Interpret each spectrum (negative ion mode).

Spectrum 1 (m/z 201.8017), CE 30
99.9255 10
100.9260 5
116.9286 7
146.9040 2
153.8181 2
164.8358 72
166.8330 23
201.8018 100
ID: Likely inorganic or metal-containing ion. tR 5.6 min.

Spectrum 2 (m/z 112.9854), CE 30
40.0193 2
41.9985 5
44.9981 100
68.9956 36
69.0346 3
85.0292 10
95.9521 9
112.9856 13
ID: Composition C2F3O2-; not identified further. Much of the strong signal is not assigned to this ion. tR 5.6 min.

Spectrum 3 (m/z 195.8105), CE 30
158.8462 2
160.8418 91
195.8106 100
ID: Likely inorganic or metal-containing ion. This scan alone may not settle the call. tR 5.5 min.

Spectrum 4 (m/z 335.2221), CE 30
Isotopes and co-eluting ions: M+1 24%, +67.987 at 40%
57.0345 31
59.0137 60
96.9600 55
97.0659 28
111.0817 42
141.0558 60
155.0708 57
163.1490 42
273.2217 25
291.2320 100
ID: A weak lead: FA 20:4;O2, C20H32O4, [M-H]-. tR 5.6 min.
Fragment ions: m/z 291.2320 C19H31O2- loss of CO2; m/z 273.2217 C19H29O- loss of CH2O3; m/z 163.1490 C12H19-; m/z 155.0708 C8H11O3-; m/z 141.0558 C7H9O3-; m/z 111.0817 C7H11O-; m/z 97.0659 C6H9O-; m/z 59.0137 C2H3O2-; m/z 57.0345 C3H5O-

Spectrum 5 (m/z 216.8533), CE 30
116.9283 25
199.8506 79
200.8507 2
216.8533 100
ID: Likely inorganic or metal-containing ion. tR 5.5 min.

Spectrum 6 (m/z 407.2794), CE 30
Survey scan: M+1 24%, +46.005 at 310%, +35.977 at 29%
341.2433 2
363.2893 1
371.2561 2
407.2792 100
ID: Composition C24H39O5-; not identified further. This scan alone may not settle the call. tR 5.5 min.

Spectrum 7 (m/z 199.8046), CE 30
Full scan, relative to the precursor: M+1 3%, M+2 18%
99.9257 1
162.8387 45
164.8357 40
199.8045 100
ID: Likely inorganic or metal-containing ion. This scan alone may not settle the call. tR 5.6 min.

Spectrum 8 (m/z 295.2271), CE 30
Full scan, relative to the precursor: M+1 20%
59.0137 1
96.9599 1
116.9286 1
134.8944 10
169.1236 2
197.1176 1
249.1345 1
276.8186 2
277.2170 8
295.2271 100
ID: Composition C18H31O3-; not identified further. tR 5.6 min.

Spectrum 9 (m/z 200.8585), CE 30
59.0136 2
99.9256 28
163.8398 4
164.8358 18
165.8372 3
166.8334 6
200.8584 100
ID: Likely inorganic or metal-containing ion. tR 5.6 min.

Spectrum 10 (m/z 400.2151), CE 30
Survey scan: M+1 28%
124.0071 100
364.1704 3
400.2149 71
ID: Best ion formula, uncertain: C20H34NO5S-. Class: Fatty Acyls. tR 5.6 min.
Fragment ions: m/z 400.2149 precursor; m/z 124.0071 C2H6NO3S-

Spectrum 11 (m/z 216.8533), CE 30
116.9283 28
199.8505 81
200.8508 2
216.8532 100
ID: Likely inorganic or metal-containing ion. tR 5.6 min.

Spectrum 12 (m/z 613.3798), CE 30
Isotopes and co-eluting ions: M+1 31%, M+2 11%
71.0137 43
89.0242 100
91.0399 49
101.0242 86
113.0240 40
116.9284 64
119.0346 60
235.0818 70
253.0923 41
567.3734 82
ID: Best ion formula, uncertain: C29H57O13-. tR 5.6 min.
Fragment ions: m/z 567.3734 C28H55O11- loss of CH2O2; m/z 253.0923 C9H17O8-; m/z 235.0818 C9H15O7-; m/z 119.0346 C4H7O4-; m/z 113.0240 C5H5O3-; m/z 101.0242 C4H5O3-; m/z 91.0399 C3H7O3-; m/z 89.0242 C3H5O3-; m/z 71.0137 C3H3O2-

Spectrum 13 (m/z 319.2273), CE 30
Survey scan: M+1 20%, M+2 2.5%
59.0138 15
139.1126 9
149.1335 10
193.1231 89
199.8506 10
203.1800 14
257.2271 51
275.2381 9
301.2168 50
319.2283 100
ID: A weak lead: FA 20:4;O, C20H32O3, [M-H]-. tR 5.7 min.
Fragment ions: m/z 319.2283 precursor; m/z 301.2168 C20H29O2- loss of H2O; m/z 275.2381 C19H31O- loss of CO2; m/z 257.2271 C19H29- loss of CH2O3; m/z 203.1800 C15H23-; m/z 193.1231 C12H17O2-; m/z 149.1335 C11H17-; m/z 139.1126 C9H15O-; m/z 59.0138 C2H3O2-

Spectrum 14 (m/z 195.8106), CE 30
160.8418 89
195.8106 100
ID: Likely inorganic or metal-containing ion. This scan alone may not settle the call. tR 5.6 min.

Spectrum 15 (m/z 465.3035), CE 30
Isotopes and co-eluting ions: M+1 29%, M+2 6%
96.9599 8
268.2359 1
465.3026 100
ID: [M-H]- of C27H46O4S; probably cholesterol sulfate, CC(C)CCCC(C)C1CCC2C3CC=C4CC(OS(=O)(=O)O)CCC4(C)C3CCC12C or a near isomer. Class: Steroids and steroid derivatives. This scan alone may not settle the call. tR 5.6 min.
Possible structures for C27H46O4S [M-H]- (probability): cholesterol sulfate, CC(C)CCCC(C)C1CCC2C3CC=C4CC(OS(=O)(=O)O)CCC4(C)C3CCC12C 0.28; something else 0.72
Fragment ions: m/z 465.3026 precursor; m/z 96.9599 HO4S-

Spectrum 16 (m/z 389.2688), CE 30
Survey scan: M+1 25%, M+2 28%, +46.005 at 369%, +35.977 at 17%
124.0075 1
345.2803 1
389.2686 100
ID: Composition C24H37O4-; not identified further. tR 5.5 min.

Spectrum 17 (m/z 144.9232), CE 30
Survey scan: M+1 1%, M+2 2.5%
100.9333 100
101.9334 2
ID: Likely inorganic or metal-containing ion. This scan alone may not settle the call. tR 5.6 min.

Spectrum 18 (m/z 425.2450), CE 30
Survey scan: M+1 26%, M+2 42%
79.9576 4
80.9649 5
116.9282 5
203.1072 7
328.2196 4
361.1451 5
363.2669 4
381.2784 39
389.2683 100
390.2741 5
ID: [M+Cl]- of C24H38O4; a weak lead is 7alpha-hydroxy-3-oxo-5beta-cholan-24-oate, CC(CCC(=O)O)C1CCC2C3C(O)CC4CC(=O)CCC4(C)C3CCC12C or something close to it. Class: Steroids and steroid derivatives. tR 5.5 min.
Possible structures for C24H38O4 [M+Cl]- (probability): Apocholic acid, CC(CCC(=O)O)C1CCC2=C3CCC4CC(O)CCC4(C)C3CC(O)C21C 0.30; 7alpha-hydroxy-3-oxo-5beta-cholan-24-oate, CC(CCC(=O)O)C1CCC2C3C(O)CC4CC(=O)CCC4(C)C3CCC12C 0.25; CC(CCC(=O)O)C1CCC2C3CC(=O)C4CC(O)CCC4(C)C3CCC12C 0.04; something else 0.41
Fragment ions: m/z 389.2683 C24H37O4- loss of HCl; m/z 203.1072 C13H15O2-

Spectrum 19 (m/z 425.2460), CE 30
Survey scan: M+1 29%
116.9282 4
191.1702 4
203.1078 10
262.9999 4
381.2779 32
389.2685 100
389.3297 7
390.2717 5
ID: [M+Cl]- of C24H38O4; a weak lead is 7alpha-hydroxy-3-oxo-5beta-cholan-24-oate, CC(CCC(=O)O)C1CCC2C3C(O)CC4CC(=O)CCC4(C)C3CCC12C or something close to it. tR 5.5 min.
Possible structures for C24H38O4 [M+Cl]- (probability): Apocholic acid, CC(CCC(=O)O)C1CCC2=C3CCC4CC(O)CCC4(C)C3CC(O)C21C 0.30; 7alpha-hydroxy-3-oxo-5beta-cholan-24-oate, CC(CCC(=O)O)C1CCC2C3C(O)CC4CC(=O)CCC4(C)C3CCC12C 0.25; CC(CCC(=O)O)C1CCC2C3CC(=O)C4CC(O)CCC4(C)C3CCC12C 0.04; something else 0.41
Fragment ions: m/z 389.2685 C24H37O4- loss of HCl; m/z 203.1078 C13H15O2-

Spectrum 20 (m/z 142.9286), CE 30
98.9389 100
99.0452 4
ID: Likely inorganic or metal-containing ion. tR 5.6 min.

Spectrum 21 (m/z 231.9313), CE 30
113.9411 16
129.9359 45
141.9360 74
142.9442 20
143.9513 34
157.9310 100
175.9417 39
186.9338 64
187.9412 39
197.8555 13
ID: Likely inorganic or metal-containing ion. tR 5.6 min.

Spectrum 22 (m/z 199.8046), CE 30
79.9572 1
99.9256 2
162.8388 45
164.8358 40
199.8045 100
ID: Likely inorganic or metal-containing ion. This scan alone may not settle the call. tR 5.5 min.

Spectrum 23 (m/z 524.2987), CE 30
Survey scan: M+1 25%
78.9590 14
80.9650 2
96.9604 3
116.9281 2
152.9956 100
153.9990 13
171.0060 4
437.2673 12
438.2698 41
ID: Likely the lipid LPS 18:0 (C24H48NO9P, [M-H]-). tR 5.5 min.
Fragment ions: m/z 437.2673 C21H42O7P- loss of C3H5NO2; m/z 171.0060 C3H8O6P-; m/z 152.9956 C3H6O5P-; m/z 78.9590 O3P-

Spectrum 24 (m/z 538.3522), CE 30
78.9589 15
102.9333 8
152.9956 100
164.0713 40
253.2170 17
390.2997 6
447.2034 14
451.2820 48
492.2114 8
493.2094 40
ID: Composition C33H48NO5-; not identified further. This scan alone may not settle the call. The spectrum may be mixed. tR 5.5 min.

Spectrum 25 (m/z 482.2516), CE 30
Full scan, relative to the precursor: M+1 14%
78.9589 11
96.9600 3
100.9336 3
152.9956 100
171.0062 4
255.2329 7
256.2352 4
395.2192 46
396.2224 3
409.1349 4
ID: A weak lead: LPS 15:0, C21H42NO9P, [M-H]-. tR 5.6 min.
Fragment ions: m/z 395.2192 C18H36O7P- loss of C3H5NO2; m/z 255.2329 C16H31O2-; m/z 152.9956 C3H6O5P-; m/z 78.9589 O3P-

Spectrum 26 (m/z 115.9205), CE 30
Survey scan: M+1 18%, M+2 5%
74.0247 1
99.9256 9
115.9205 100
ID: Likely inorganic or metal-containing ion. This scan alone may not settle the call. tR 5.6 min.

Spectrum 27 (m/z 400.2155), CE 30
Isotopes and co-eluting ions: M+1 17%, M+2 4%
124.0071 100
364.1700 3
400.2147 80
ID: Best ion formula, uncertain: C20H34NO5S-. Class: Fatty Acyls. tR 5.5 min.
Fragment ions: m/z 400.2147 precursor; m/z 124.0071 C2H6NO3S-

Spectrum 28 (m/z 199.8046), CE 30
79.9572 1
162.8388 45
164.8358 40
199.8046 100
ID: Likely inorganic or metal-containing ion. This scan alone may not settle the call. tR 5.5 min.

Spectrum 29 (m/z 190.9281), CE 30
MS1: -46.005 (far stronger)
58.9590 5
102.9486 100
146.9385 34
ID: Likely inorganic or metal-containing ion. tR 5.7 min.

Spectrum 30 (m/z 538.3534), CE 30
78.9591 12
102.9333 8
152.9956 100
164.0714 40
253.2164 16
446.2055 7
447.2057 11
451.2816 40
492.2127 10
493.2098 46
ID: Composition C33H48NO5-; not identified further. This scan alone may not settle the call. The spectrum may be mixed. tR 5.5 min.

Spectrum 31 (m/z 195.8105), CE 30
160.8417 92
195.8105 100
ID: Likely inorganic or metal-containing ion. tR 5.5 min.

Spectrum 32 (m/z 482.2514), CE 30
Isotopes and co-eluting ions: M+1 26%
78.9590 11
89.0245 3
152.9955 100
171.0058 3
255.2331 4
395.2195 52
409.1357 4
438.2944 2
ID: A weak lead: LPS 15:0, C21H42NO9P, [M-H]-. tR 5.5 min.
Fragment ions: m/z 395.2195 C18H36O7P- loss of C3H5NO2; m/z 255.2331 C16H31O2-; m/z 152.9955 C3H6O5P-; m/z 78.9590 O3P-

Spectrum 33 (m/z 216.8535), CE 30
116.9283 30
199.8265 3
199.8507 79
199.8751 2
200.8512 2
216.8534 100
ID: Likely inorganic or metal-containing ion. tR 5.7 min.

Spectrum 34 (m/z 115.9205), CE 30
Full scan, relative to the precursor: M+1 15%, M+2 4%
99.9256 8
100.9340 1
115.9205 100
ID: Likely inorganic or metal-containing ion. tR 5.7 min.

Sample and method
Species: Mus musculus
Instrument: Thermo Orbitrap Exploris 120
Material: ileal contents
Time: 8 weeks
Extract: 80% methanol-water
Strain: C57BL/6J
Treatment: saline control (gavage)
Dose: 0 mg/kg
Dataset: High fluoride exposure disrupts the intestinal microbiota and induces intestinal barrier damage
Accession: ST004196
